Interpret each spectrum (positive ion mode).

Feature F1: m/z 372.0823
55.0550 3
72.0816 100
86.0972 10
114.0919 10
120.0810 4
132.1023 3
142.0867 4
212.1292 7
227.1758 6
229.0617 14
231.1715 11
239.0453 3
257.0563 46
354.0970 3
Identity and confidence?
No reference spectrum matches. Formula candidates: C17H14N3O7+ 0.64. Top candidate: [M+H]+ of C17H13N3O7. Under C17H14N3O7+: fragment formulas: 257.0563 C13H9N2O4+, 229.0617 C12H9N2O3+. RT 587 s.

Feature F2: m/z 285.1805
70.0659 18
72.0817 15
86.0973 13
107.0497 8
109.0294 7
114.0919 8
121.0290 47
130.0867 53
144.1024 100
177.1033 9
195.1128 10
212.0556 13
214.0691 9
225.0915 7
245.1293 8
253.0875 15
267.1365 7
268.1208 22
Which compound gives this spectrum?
Tentative composition C14H25N2O4+. RT 587 s.
Assigned peaks: 195.1128 C10H15N2O2+ (loss of C4H10O2); 144.1024 C7H14NO2+ (loss of C7H11NO2); 130.0867 C6H12NO2+ (loss of C8H13NO2); 121.0290 C7H5O2+ (loss of C7H20N2O2); 114.0919 C6H12NO+ (loss of C8H13NO3); 109.0294 C6H5O2+ (loss of C8H20N2O2); 107.0497 C7H7O+ (loss of C7H18N2O3); 86.0973 C5H12N+ (loss of C9H13NO4); 72.0817 C4H10N+; 70.0659 C4H8N+

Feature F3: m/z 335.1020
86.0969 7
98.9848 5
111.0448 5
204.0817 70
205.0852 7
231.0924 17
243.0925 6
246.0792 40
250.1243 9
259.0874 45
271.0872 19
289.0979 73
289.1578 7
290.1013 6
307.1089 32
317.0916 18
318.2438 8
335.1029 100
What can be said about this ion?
Ion C19H15N2O4+, likely [M+H]+ of C19H14N2O4; structure open. RT 587 s.
Assigned peaks: 335.1029 precursor; 307.1089 C18H15N2O3+ (loss of CO); 289.0979 C18H13N2O2+ (loss of CH2O2); 271.0872 C18H11N2O+ (loss of CH2O2 + H2O); 259.0874 C17H11N2O+ (loss of C2H4O3); 246.0792 C16H10N2O+•; 243.0925 C17H11N2+ (loss of C2H4O4); 231.0924 C16H11N2+ (loss of C3H4O4); 204.0817 C15H10N+ (loss of C4H5NO4); 111.0448 C6H7O2+

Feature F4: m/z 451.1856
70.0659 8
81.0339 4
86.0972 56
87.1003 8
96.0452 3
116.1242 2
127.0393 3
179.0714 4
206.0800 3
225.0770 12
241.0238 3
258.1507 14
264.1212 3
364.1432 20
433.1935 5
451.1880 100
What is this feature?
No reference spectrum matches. Formula candidates: C25H27N2O6+ 0.54. Top candidate: [M+H]+ of C25H26N2O6. Under C25H27N2O6+: fragments: 258.1507 C16H20NO2+, 225.0770 C11H13O5+, 179.0714 C10H11O3+, 127.0393 C6H7O3+, 96.0452 C5H6NO+, 86.0972 C5H12N+, 81.0339 C5H5O+, 70.0659 C4H8N+. RT 587 s.

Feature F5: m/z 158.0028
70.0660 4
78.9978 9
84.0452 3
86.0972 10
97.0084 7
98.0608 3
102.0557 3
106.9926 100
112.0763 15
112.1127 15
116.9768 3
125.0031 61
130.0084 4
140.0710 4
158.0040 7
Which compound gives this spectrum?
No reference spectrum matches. No formula scored well. RT 587 s.

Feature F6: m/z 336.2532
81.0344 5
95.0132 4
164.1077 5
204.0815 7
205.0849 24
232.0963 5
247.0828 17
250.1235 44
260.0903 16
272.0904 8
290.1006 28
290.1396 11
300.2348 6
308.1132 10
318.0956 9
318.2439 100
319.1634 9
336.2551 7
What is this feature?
Ion C20H34NO3+, likely [M+H]+ of C20H33NO3; structure open. RT 588 s.

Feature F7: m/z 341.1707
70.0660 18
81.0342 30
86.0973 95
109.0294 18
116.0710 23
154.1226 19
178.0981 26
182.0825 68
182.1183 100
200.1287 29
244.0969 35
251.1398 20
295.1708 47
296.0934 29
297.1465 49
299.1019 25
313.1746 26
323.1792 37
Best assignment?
Tentative composition C16H25N2O6+. Another ion of the same compound would help confirm this. RT 588 s.
Assigned peaks: 297.1465 C14H21N2O5+ (loss of C2H4O); 251.1398 C13H19N2O3+ (loss of C3H6O3); 244.0969 C14H14NO3+ (loss of C2H11NO3); 200.1287 C10H18NO3+ (loss of C6H7NO3); 182.1183 C10H16NO2+ (loss of C6H9NO4); 182.0825 C9H12NO3+ (loss of C7H13NO3); 154.1226 C9H16NO+ (loss of C7H9NO5); 116.0710 C5H10NO2+; 109.0294 C6H5O2+; 86.0973 C5H12N+; 81.0342 C5H5O+; 70.0660 C4H8N+

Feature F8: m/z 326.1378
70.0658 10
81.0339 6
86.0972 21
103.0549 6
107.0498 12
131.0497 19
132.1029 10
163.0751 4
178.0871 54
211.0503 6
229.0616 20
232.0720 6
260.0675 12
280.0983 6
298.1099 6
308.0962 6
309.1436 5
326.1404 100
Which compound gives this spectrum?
Tentative composition C19H20NO4+. A better scan would help confirm this. RT 588 s.
Assigned peaks: 326.1404 precursor; 298.1099 C17H16NO4+ (loss of C2H4); 280.0983 C17H14NO3+ (loss of C2H6O); 178.0871 C10H12NO2+ (loss of C9H8O2); 131.0497 C9H7O+ (loss of C10H13NO3); 107.0498 C7H7O+; 103.0549 C8H7+; 86.0972 C5H12N+; 81.0339 C5H5O+; 70.0658 C4H8N+

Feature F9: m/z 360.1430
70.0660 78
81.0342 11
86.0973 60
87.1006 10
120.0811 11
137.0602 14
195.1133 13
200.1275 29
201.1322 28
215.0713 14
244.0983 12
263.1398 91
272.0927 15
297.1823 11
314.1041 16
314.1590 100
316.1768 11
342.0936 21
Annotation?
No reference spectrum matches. No formula scored well. Small ions: 120.0811 C8H10N+, 86.0973 C5H12N+, 81.0342 C5H5O+, 70.0660 C4H8N+. Commonly read as 86.0973 (leucine or isoleucine immonium), 70.0660 (proline immonium), though other structures fit. RT 588 s.

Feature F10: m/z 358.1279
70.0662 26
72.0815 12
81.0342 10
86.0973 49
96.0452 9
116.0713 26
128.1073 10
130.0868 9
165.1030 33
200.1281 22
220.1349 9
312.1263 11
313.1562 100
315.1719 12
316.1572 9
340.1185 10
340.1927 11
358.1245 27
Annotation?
Tentative composition C19H20NO6+. RT 588 s.

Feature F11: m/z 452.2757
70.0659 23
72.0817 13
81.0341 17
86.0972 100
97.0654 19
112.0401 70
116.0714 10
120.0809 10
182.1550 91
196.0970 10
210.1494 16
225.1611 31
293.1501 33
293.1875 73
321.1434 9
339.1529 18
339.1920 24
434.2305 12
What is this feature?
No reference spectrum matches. Formula candidates: C23H38N3O6+ 0.42. Small ions: 120.0809 C8H10N+, 116.0714 C5H10NO2+, 112.0401 C5H6NO2+, 97.0654 C6H9O+, 86.0972 C5H12N+, 81.0341 C5H5O+, 72.0817 C4H10N+, 70.0659 C4H8N+. Commonly read as 86.0972 (leucine or isoleucine immonium), 70.0659 (proline immonium), though other structures fit. RT 588 s.

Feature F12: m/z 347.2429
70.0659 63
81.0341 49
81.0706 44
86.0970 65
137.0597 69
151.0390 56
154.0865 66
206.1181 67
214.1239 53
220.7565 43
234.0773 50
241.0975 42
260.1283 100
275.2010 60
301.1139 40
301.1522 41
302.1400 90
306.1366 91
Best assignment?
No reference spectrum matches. No formula scored well. Small ions: 86.0970 C5H12N+, 81.0706 C6H9+, 81.0341 C5H5O+, 70.0659 C4H8N+. Commonly read as 86.0970 (leucine or isoleucine immonium), 70.0659 (proline immonium), though other structures fit. RT 588 s.

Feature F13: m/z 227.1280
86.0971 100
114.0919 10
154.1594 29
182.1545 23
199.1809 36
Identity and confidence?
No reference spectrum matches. No formula scored well. Small ions: 86.0971 C5H12N+. Commonly read as 86.0971 (leucine or isoleucine immonium), though other structures fit. RT 588 s.

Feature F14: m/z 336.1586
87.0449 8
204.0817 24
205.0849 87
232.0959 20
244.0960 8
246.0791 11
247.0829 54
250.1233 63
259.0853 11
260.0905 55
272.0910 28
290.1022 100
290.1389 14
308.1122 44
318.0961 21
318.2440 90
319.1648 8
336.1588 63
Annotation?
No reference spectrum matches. No formula scored well. Small ions: 87.0449 C4H7O2+. RT 588 s.

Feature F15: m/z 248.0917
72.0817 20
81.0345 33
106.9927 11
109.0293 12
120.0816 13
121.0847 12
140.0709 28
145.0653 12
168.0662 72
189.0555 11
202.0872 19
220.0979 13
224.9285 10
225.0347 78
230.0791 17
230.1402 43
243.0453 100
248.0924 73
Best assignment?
The ion is C13H14NO4+. A better scan would help confirm this. RT 588 s.

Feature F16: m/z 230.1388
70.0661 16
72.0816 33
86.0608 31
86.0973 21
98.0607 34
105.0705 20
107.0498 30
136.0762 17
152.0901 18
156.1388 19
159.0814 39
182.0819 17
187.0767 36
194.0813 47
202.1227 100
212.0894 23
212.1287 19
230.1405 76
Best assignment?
Ion C11H20NO4+, likely [M+H]+ of C11H19NO4; structure open. RT 588 s.
Assigned peaks: 230.1405 precursor; 212.1287 C11H18NO3+ (loss of H2O); 182.0819 C9H12NO3+ (loss of C2H8O); 159.0814 C11H11O+ (loss of H9NO3); 156.1388 C9H18NO+ (loss of C2H2O3); 136.0762 C8H10NO+ (loss of C3H10O3); 107.0498 C7H7O+ (loss of C4H13NO3); 105.0705 C8H9+ (loss of C3H11NO4); 98.0607 C5H8NO+ (loss of C6H12O3); 86.0973 C5H12N+ (loss of C6H8O4); 86.0608 C4H8NO+ (loss of C7H12O3); 72.0816 C4H10N+ (loss of C7H10O4); 70.0661 C4H8N+ (loss of C7H12O4)

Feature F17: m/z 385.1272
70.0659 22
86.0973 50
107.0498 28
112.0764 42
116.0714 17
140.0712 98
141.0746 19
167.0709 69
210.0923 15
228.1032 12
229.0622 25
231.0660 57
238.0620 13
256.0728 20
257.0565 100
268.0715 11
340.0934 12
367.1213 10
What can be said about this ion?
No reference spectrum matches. No formula scored well. Small ions: 140.0712 C7H10NO2+, 116.0714 C5H10NO2+, 112.0764 C6H10NO+, 107.0498 C7H7O+, 86.0973 C5H12N+, 70.0659 C4H8N+. Commonly read as 86.0973 (leucine or isoleucine immonium), 70.0659 (proline immonium), though other structures fit. RT 588 s.

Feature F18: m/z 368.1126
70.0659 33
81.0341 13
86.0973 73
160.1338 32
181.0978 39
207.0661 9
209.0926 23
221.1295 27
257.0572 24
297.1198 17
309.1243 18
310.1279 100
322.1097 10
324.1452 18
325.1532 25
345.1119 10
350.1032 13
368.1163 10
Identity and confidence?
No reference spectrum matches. No formula scored well. Neutral losses: H2O to 350.1032. Small ions: 160.1338 C8H18NO2+, 86.0973 C5H12N+, 81.0341 C5H5O+, 70.0659 C4H8N+. Commonly read as 86.0973 (leucine or isoleucine immonium), 70.0659 (proline immonium), though other structures fit. RT 589 s.

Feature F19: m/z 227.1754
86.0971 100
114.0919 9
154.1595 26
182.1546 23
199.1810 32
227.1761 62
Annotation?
Tentatively Cyclo(L-leucyl-leucyl), CC(C)CC1NC(=O)C(CC(C)C)NC1=O or a related isomer (C12H22N2O2, [M+H]+). Class: Carboxylic acids and derivatives. RT 589 s.
Structure candidates for C12H22N2O2 [M+H]+, most likely first: Cyclo(L-leucyl-leucyl), CC(C)CC1NC(=O)C(CC(C)C)NC1=O, p=0.51; Cyclo-(Leu-Ile), CCC(C)C1N=C(O)C(CC(C)C)N=C1O, p=0.04; something else, p=0.45
Assigned peaks: 227.1761 precursor; 199.1810 C11H23N2O+ (loss of CO); 182.1546 C11H20NO+ (loss of CH3NO); 154.1595 C10H20N+ (loss of C2H3NO2); 114.0919 C6H12NO+ (loss of C6H11NO); 86.0971 C5H12N+ (loss of C7H11NO2)

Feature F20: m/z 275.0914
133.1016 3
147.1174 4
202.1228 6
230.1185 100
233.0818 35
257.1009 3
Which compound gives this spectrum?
Tentative composition C15H15O5+. A better scan would help confirm this. RT 589 s.

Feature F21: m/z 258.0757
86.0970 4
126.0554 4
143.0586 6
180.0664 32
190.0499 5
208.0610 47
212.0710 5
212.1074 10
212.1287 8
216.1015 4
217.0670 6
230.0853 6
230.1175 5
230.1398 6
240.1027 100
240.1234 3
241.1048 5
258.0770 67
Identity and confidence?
Tentative composition C14H12NO4+. This spectrum alone may not be enough to confirm it. RT 589 s.

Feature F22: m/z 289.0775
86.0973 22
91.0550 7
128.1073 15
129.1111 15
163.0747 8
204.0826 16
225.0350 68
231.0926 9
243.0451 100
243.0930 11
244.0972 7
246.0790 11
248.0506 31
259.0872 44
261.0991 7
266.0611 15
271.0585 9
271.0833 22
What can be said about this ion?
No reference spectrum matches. No formula scored well. Small ions: 86.0973 C5H12N+. Commonly read as 86.0973 (leucine or isoleucine immonium), though other structures fit. RT 589 s.

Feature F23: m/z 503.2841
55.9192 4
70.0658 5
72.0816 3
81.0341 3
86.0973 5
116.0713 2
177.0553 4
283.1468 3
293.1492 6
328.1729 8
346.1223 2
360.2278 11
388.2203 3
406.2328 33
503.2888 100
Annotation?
Ion C24H40N4NaO6+, likely [M+Na]+ of C24H40N4O6; structure open. Class: Polypeptides. RT 589 s.
Assigned peaks: 503.2888 precursor; 406.2328 C19H33N3NaO5+ (loss of C5H7NO); 360.2278 C18H31N3NaO3+ (loss of C6H9NO3); 293.1492 C13H22N2NaO4+; 177.0553 C10H9O3+; 116.0713 C5H10NO2+; 86.0973 C5H12N+; 81.0341 C5H5O+; 72.0816 C4H10N+; 70.0658 C4H8N+

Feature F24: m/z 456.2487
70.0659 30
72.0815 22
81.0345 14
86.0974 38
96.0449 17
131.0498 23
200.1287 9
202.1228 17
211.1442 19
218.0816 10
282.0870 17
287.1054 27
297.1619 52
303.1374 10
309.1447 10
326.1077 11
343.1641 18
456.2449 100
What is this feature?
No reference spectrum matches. Formula candidates: C25H34N3O5+ 0.35. Small ions: 96.0449 C5H6NO+, 86.0974 C5H12N+, 81.0345 C5H5O+, 72.0815 C4H10N+, 70.0659 C4H8N+. Commonly read as 86.0974 (leucine or isoleucine immonium), 70.0659 (proline immonium), though other structures fit. RT 589 s.

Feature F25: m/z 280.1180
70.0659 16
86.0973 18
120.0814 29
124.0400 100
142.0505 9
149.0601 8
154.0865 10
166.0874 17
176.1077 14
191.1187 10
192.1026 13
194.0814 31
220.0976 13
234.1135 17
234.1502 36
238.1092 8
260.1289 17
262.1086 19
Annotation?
Ion C14H18NO5+, likely [M+H]+ of C14H17NO5; structure open. RT 589 s.
Assigned peaks: 262.1086 C14H16NO4+ (loss of H2O); 238.1092 C12H16NO4+ (loss of C2H2O); 234.1135 C13H16NO3+ (loss of CH2O2); 220.0976 C12H14NO3+ (loss of C2H4O2); 194.0814 C10H12NO3+ (loss of C4H6O2); 192.1026 C11H14NO2+ (loss of C3H4O3); 176.1077 C11H14NO+ (loss of C3H4O4); 166.0874 C9H12NO2+ (loss of C5H6O3); 154.0865 C8H12NO2+ (loss of C6H6O3); 149.0601 C9H9O2+ (loss of C5H9NO3); 142.0505 C6H8NO3+ (loss of C8H10O2); 124.0400 C6H6NO2+ (loss of C8H12O3); 120.0814 C8H10N+ (loss of C6H8O5); 86.0973 C5H12N+ (loss of C9H6O5); 70.0659 C4H8N+

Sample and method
Source given for the study: cereal vinegar sediment (food)
Instrument: Q Exactive HF-X
Preparation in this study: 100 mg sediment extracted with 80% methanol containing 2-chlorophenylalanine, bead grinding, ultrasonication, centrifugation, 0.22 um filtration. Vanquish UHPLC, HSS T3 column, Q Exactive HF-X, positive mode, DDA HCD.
Method: positive mode, HSS T3, Q Exactive HF-X
Extract: 80% methanol
Material: cereal vinegar sediment
Title: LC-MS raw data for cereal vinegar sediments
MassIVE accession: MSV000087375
